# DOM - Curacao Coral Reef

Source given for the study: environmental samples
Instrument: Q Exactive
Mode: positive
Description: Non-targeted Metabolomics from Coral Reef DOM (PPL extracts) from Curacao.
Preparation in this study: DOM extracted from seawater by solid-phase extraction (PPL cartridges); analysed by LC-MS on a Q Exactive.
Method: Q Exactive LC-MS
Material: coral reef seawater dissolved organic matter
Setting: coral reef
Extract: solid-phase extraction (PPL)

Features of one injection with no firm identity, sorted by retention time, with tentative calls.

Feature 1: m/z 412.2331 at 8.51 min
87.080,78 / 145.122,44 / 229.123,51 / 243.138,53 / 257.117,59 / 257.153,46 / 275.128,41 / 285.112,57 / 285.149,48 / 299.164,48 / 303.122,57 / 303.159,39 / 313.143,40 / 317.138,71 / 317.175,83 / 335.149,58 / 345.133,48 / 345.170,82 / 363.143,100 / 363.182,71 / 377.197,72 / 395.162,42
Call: Precursor loses H2O + NH3 to 377.197. C21H34NO7+; most likely C21H30O7 as [M+NH4]+. No structure assigned.

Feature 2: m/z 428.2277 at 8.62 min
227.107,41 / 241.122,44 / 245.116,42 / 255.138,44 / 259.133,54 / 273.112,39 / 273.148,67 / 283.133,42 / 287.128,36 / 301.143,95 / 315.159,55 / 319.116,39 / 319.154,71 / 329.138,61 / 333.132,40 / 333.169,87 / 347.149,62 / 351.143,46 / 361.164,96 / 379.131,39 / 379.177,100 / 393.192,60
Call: C21H34NO8+; most likely C21H30O8 as [M+NH4]+. No structure assigned.

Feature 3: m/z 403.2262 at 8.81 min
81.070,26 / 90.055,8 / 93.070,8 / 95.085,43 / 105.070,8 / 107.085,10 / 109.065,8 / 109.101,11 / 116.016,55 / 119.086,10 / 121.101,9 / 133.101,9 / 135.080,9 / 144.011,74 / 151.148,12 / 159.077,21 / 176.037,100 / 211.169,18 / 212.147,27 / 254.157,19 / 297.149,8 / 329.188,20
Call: Tentative composition C19H35N2O5S+.

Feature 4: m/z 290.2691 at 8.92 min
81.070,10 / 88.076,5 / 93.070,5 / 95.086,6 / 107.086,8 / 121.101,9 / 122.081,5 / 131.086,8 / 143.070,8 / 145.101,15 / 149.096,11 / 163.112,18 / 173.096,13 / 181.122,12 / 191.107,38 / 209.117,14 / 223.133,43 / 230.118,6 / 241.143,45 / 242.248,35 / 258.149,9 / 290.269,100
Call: Ion formula C16H36NO3+; adduct and structure open. Another ion of the same compound would help confirm this. Much of the strong signal is not assigned to this ion.

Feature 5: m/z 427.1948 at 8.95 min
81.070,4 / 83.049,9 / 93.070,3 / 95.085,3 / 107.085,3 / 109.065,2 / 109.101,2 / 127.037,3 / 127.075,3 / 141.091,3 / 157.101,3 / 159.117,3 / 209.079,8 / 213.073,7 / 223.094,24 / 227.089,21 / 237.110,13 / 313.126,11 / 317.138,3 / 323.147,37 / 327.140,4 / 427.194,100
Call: Tentative composition C19H32NaO9+. Another ion of the same compound would help confirm this.

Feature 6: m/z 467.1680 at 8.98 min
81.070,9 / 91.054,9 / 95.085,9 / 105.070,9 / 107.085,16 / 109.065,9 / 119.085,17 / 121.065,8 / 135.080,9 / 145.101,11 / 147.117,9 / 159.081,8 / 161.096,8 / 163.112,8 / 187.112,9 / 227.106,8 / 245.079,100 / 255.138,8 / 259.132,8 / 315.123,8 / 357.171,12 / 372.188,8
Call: Small ions: 145.101 C11H13+, 119.085 C9H11+, 107.085 C8H11+.

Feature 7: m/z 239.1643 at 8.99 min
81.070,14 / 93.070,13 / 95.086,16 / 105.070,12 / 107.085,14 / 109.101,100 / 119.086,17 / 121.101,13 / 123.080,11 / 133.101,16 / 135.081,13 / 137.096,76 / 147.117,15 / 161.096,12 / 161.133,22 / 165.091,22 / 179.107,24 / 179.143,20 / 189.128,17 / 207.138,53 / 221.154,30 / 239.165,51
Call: Precursor loses H2O to 221.154, CH4O to 207.138, C2H4O2 to 179.143. Ion formula C14H23O3+; adduct and structure open. This scan alone may not settle the call.

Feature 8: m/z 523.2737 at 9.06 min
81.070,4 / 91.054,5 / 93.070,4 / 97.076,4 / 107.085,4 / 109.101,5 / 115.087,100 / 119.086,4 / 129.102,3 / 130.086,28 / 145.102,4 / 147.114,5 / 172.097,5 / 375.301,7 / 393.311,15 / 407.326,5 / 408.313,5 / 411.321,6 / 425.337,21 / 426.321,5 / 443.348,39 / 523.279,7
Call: Small ions: 130.086 C6H12NO2+, 115.087 C5H11N2O+, 91.054 C7H7+.

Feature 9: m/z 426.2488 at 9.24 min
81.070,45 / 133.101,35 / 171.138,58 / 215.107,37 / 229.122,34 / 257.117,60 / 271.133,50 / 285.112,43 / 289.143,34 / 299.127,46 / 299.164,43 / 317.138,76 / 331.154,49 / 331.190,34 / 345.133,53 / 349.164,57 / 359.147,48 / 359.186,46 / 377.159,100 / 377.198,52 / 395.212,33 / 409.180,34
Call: C22H36NO7+; most likely C22H32O7 as [M+NH4]+. No structure assigned.

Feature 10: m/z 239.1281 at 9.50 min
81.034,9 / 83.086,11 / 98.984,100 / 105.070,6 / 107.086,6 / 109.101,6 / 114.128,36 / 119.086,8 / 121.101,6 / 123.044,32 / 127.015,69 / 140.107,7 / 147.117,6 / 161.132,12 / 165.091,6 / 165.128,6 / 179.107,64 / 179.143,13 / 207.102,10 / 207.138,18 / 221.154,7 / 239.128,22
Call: Precursor loses CH4O to 207.102, C2H4O2 to 179.107. Ion formula C13H19O4+; adduct and structure open. Another ion of the same compound would help confirm this.

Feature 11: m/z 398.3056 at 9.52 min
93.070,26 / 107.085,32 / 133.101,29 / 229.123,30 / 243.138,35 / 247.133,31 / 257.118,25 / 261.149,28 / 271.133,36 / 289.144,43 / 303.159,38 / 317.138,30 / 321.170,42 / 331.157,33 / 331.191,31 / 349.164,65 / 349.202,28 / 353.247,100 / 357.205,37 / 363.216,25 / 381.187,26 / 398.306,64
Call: Precursor loses C2H7N to 353.247. Tentative composition C26H40NO2+.

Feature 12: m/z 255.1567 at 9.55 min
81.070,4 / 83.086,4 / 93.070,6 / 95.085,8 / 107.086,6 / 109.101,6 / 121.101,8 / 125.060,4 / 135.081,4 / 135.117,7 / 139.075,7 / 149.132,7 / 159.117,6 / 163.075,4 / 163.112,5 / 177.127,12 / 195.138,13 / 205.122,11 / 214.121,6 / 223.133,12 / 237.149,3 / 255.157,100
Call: Tentative composition C12H24NaO4+. Another ion of the same compound would help confirm this.

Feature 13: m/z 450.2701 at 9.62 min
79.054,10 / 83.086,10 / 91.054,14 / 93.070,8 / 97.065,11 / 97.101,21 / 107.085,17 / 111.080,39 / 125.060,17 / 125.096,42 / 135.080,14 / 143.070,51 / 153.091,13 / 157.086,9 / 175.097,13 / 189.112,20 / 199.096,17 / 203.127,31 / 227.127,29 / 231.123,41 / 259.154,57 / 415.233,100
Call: Precursor loses H2O + NH3 to 415.233. Tentative composition C21H40NO9+.

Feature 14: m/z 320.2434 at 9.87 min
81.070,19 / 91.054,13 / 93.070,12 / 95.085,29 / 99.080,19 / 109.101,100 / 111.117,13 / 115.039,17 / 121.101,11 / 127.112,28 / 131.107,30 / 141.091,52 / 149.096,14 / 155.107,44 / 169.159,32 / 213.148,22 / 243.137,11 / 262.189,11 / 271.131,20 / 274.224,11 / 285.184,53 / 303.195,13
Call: Tentative composition C16H34NO5+. Another ion of the same compound would help confirm this.

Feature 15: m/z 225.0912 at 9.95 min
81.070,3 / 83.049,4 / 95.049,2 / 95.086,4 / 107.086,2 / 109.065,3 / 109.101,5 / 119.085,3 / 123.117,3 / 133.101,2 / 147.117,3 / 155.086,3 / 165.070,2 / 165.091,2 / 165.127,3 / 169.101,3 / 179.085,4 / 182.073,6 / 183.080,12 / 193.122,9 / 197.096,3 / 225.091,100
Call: Precursor loses CO to 197.096, C2H2O to 183.080, CH2O2 to 179.085, C2H4O2 to 165.070. Ion formula C15H13O2+; adduct and structure open.

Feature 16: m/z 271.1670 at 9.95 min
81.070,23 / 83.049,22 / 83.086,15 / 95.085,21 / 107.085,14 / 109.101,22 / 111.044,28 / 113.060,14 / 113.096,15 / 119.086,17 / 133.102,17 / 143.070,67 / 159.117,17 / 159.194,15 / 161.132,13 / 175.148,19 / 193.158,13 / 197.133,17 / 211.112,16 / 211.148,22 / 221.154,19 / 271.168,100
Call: Ion formula C16H24NaO2+; adduct and structure open. Another ion of the same compound would help confirm this.

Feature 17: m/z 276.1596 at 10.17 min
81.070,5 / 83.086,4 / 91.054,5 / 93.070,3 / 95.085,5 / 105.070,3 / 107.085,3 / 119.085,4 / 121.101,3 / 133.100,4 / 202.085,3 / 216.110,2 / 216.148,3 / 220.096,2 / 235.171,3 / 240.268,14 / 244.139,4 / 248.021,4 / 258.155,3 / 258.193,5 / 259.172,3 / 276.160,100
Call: Precursor loses C4H8 to 220.096. Tentative composition C16H22NO3+.

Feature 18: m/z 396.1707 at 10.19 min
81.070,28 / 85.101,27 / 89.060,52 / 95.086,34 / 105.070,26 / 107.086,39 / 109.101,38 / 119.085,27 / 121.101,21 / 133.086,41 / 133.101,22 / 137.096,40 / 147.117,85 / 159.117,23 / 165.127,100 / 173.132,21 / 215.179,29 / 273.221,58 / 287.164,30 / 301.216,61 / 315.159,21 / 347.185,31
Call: Small ions: 165.127 C11H17O+, 147.117 C11H15+, 89.060 C4H9O2+. Often a marker: 89.060 (polyethylene glycol unit); isomers are possible.

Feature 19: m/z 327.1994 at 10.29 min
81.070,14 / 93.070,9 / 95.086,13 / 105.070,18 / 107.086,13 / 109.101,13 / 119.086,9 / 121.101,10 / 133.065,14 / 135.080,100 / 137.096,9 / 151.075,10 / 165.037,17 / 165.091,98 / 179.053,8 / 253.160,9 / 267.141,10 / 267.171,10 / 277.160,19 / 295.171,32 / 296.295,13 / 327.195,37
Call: C18H31O3S+; most likely C18H30O3S as [M+H]+. No structure assigned.

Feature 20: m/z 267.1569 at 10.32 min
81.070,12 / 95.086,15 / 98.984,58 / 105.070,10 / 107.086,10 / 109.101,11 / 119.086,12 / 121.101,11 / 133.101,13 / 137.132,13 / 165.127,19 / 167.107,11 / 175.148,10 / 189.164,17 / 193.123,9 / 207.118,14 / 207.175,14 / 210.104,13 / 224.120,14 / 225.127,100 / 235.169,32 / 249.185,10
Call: Tentative composition C13H24NaO4+. Another ion of the same compound would help confirm this.

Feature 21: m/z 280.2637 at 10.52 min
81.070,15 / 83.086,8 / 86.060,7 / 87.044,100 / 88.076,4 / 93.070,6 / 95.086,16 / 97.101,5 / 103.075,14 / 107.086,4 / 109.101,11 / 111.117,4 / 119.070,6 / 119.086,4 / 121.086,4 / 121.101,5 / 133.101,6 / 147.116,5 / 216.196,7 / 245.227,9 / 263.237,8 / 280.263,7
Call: Ion formula C18H34NO+; adduct and structure open. This scan alone may not settle the call. Much of the strong signal is not assigned to this ion.

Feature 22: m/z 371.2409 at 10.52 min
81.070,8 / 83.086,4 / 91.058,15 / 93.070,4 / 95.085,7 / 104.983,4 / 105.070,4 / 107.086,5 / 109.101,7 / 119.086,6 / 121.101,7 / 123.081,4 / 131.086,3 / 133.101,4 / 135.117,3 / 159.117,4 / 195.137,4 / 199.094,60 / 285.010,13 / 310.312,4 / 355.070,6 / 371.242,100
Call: Ion formula C18H36NaO6+; adduct and structure open. This scan alone may not settle the call.
